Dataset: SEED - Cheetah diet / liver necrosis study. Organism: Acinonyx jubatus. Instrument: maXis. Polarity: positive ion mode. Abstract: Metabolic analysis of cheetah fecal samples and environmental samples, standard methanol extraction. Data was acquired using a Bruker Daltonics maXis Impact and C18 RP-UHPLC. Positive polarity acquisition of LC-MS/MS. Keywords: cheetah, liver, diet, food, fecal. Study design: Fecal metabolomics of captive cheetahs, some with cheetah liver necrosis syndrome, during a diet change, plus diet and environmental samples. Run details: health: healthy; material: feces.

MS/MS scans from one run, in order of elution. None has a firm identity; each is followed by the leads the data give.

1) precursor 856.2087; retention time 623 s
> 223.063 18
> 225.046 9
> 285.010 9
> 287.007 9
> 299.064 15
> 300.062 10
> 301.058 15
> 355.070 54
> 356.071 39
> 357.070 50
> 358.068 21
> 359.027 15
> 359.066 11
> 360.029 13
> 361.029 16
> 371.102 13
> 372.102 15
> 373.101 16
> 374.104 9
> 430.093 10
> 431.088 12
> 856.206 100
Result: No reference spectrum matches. No confident formula.

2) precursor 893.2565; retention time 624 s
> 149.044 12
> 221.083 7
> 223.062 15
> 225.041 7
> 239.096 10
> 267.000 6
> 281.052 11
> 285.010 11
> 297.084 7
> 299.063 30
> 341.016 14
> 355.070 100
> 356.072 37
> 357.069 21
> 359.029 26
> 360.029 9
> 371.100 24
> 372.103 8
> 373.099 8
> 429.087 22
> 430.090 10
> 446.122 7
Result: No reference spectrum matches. No confident formula. Low-mass fragments fit 149.044 C5H9O5+.

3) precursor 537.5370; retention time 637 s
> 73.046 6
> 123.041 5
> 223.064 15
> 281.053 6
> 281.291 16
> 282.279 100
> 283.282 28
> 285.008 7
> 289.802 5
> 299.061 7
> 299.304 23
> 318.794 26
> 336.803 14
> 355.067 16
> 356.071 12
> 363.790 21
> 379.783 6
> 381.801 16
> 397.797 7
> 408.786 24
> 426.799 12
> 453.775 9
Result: [M+H]+ of C34H68N2O2; probably N-[2-(hexadecanoylamino)ethyl]hexadecanamide, CCCCCCCCCCCCCCCC(=O)NCCNC(=O)CCCCCCCCCCCCCCC or a near isomer. Some main peaks are unassigned, so the spectrum may be mixed.
